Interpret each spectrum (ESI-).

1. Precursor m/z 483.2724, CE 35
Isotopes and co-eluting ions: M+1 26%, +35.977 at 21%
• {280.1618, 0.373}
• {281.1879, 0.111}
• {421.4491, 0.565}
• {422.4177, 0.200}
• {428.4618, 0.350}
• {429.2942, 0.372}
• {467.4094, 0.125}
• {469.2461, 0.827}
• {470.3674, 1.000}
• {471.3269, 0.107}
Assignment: Tentative composition C22H44O9P-. A better scan would help confirm this. Some main peaks are unassigned, so the spectrum may be mixed. It comes off at 4744 s.

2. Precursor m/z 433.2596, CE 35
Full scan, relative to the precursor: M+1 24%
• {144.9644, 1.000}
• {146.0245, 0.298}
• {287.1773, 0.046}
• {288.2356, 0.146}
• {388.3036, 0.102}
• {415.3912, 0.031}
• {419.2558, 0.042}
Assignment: Tentative composition C25H37O6-. A better scan would help confirm this. Some main peaks are unassigned, so the spectrum may be mixed. It comes off at 4746 s.

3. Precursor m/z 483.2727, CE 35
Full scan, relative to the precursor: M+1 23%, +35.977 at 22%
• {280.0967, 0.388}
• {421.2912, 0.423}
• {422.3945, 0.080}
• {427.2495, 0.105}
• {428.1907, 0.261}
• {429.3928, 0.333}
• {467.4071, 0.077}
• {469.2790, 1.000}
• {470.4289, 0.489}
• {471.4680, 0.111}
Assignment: Tentative composition C22H44O9P-. A better scan would help confirm this. Some main peaks are unassigned, so the spectrum may be mixed. It comes off at 4747 s.

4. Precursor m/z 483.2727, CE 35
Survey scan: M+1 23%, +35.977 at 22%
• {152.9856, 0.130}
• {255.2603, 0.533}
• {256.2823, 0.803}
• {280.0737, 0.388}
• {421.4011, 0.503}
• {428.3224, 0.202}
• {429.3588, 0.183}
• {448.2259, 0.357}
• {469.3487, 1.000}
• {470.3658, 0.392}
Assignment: Tentative composition C22H44O9P-. A better scan would help confirm this. Some main peaks are unassigned, so the spectrum may be mixed. It comes off at 4747 s.

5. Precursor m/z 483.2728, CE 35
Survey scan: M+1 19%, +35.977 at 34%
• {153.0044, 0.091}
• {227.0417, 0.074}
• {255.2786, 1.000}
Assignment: Tentative composition C22H44O9P-. Some main peaks are unassigned, so the spectrum may be mixed. It comes off at 4753 s.

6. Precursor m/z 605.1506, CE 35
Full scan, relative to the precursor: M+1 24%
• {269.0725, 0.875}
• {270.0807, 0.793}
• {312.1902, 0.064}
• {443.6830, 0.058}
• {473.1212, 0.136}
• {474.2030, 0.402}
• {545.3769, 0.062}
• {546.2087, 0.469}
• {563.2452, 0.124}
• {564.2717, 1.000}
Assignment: Tentative composition C28H29O15-. A better scan would help confirm this. Some main peaks are unassigned, so the spectrum may be mixed. It comes off at 4753 s.

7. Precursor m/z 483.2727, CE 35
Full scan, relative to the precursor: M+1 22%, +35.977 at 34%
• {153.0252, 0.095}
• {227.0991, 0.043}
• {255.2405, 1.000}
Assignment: Tentative composition C22H44O9P-. A better scan would help confirm this. Some main peaks are unassigned, so the spectrum may be mixed. It comes off at 4756 s.

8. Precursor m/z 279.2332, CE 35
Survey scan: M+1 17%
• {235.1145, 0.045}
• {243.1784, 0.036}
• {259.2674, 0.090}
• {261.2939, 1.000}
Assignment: Tentative composition C18H31O2-. Some main peaks are unassigned, so the spectrum may be mixed. It comes off at 4773 s.

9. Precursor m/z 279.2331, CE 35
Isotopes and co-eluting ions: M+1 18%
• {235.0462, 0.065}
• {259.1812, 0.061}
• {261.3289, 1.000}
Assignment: Tentative composition C18H31O2-. Some main peaks are unassigned, so the spectrum may be mixed. It comes off at 4775 s.

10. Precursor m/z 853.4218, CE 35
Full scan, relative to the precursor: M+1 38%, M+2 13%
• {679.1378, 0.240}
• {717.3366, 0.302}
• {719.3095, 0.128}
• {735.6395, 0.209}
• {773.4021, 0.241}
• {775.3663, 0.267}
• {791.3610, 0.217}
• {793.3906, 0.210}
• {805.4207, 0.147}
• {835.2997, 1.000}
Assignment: Tentative composition C43H65O17-. A better scan would help confirm this. Some main peaks are unassigned, so the spectrum may be mixed. It comes off at 4776 s.

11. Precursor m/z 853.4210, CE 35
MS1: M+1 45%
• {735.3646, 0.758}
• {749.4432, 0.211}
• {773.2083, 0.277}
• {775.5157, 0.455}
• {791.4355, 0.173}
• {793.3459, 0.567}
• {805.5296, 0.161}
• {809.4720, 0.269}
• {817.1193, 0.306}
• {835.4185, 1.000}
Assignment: Tentative composition C43H65O17-. A better scan would help confirm this. Some main peaks are unassigned, so the spectrum may be mixed. It comes off at 4779 s.

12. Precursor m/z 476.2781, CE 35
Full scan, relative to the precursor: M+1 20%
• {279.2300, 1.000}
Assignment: Tentative composition C23H43NO7P-. A better scan would help confirm this. It comes off at 4779 s.

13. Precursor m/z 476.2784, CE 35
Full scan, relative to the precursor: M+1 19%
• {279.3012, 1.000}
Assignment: Tentative composition C23H43NO7P-. A better scan would help confirm this. It comes off at 4785 s.

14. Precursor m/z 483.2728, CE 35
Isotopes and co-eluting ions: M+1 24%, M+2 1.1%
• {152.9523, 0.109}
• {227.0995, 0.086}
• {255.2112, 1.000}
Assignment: Tentative composition C22H44O9P-. It comes off at 4787 s.
Fragment ions: 255.2112 = C19H27-

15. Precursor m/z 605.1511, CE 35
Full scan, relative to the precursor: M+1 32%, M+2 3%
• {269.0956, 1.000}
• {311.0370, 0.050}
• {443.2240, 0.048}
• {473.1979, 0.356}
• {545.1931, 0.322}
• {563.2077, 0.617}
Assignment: The ion is C28H29O15-. A better scan would help confirm this. Some main peaks are unassigned, so the spectrum may be mixed. It comes off at 4788 s.

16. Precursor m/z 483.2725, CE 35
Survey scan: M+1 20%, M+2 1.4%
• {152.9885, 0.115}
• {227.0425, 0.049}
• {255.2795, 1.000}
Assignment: Tentative composition C22H44O9P-. A better scan would help confirm this. Some main peaks are unassigned, so the spectrum may be mixed. It comes off at 4790 s.

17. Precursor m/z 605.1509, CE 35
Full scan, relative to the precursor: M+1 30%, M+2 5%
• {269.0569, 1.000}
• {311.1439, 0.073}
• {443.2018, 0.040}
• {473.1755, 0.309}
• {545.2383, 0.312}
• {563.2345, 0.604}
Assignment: Tentative composition C28H29O15-. A better scan would help confirm this. Some main peaks are unassigned, so the spectrum may be mixed. It comes off at 4790 s.

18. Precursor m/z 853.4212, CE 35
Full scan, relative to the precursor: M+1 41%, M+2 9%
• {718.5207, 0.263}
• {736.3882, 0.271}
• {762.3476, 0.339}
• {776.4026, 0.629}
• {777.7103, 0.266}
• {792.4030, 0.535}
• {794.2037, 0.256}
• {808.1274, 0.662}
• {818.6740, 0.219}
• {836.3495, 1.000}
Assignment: Tentative composition C43H65O17-. Some main peaks are unassigned, so the spectrum may be mixed. It comes off at 4799 s.

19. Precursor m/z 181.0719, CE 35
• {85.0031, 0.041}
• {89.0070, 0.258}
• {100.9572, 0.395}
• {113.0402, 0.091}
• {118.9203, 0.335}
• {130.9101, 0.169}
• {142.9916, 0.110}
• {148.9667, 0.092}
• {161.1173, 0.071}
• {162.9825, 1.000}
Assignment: Tentative composition C6H13O6-. A better scan would help confirm this. Some main peaks are unassigned, so the spectrum may be mixed. The spectrum may be mixed. It comes off at 4800 s.

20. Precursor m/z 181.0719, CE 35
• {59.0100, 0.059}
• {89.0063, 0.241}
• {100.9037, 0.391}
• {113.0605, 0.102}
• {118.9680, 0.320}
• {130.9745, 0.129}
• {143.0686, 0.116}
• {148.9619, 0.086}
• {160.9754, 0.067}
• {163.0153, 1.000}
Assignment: Tentative composition C6H13O6-. A better scan would help confirm this. Some main peaks are unassigned, so the spectrum may be mixed. The spectrum may be mixed. It comes off at 4802 s.

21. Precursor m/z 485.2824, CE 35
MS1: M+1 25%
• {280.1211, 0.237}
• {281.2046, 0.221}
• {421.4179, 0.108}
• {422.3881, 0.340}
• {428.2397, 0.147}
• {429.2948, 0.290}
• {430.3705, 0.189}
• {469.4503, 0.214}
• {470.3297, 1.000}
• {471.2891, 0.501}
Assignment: Tentative composition C29H42O4P-. A better scan would help confirm this. Some main peaks are unassigned, so the spectrum may be mixed. It comes off at 4803 s.

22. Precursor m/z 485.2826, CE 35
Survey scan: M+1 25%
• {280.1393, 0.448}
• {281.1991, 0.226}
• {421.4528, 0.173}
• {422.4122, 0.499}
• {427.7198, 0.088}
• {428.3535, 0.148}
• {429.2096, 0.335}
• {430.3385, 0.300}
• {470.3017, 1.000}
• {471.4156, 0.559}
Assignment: Tentative composition C29H42O4P-. A better scan would help confirm this. Some main peaks are unassigned, so the spectrum may be mixed. It comes off at 4804 s.

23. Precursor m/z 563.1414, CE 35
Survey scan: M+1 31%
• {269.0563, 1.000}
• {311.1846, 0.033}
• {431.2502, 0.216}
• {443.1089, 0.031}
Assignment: The ion is C26H27O14-. A better scan would help confirm this. Some main peaks are unassigned, so the spectrum may be mixed. It comes off at 4805 s.

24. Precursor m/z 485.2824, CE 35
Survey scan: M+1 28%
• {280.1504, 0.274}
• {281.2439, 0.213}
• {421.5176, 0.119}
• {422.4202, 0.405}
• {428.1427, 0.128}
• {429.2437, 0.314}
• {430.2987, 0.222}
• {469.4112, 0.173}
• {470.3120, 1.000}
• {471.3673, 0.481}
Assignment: Tentative composition C29H42O4P-. A better scan would help confirm this. Some main peaks are unassigned, so the spectrum may be mixed. It comes off at 4808 s.

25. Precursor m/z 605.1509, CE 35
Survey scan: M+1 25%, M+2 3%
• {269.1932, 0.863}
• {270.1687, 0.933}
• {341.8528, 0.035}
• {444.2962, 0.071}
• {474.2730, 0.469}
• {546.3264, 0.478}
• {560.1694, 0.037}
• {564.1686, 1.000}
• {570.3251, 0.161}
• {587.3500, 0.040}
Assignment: Tentative composition C28H29O15-. A better scan would help confirm this. Some main peaks are unassigned, so the spectrum may be mixed. It comes off at 4809 s.

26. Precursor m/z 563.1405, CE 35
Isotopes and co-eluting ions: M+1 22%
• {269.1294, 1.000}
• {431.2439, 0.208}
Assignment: Tentative composition C26H27O14-. A better scan would help confirm this. Some main peaks are unassigned, so the spectrum may be mixed. It comes off at 4812 s.

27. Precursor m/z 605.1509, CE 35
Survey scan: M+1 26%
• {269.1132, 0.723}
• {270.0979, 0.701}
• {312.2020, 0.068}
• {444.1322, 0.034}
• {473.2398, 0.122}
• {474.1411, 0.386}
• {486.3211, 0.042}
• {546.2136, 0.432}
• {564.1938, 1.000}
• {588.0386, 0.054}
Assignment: Tentative composition C28H29O15-. A better scan would help confirm this. Some main peaks are unassigned, so the spectrum may be mixed. It comes off at 4812 s.

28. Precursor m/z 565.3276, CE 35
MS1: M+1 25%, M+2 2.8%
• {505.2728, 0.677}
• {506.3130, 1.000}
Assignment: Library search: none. Tentative formulas, best first: C33H45N2O6- (score 0.55, explains 89%). Top candidate: [M-H]- of C33H46N2O6. It comes off at 4817 s.

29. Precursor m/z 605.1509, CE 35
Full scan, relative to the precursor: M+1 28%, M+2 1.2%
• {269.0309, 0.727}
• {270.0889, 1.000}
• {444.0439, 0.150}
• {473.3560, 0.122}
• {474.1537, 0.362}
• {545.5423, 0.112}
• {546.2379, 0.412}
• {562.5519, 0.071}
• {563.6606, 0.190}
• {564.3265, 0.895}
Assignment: Tentative composition C28H29O15-. It comes off at 4818 s.
Fragment ions: 474.1537 = C24H26O10-• | 270.0889 = C16H14O4-• | 269.0309 = C11H9O8-

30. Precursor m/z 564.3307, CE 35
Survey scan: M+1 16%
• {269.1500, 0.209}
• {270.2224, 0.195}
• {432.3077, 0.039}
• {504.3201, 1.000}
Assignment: Tentative composition C27H51NO9P-. A better scan would help confirm this. It comes off at 4821 s.

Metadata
Listed for the study as a whole: Petroselinum crispum, blank sample
Instrument: LTQ-FT (Thermo Fisher Scientific)
Sample metadata: organism: Petroselinum crispum; treatment: greenhouse grown, 15N labeled; tissue: shoot; cultivar: Paramount
Project: LC-MS analysis of parsley
Accession: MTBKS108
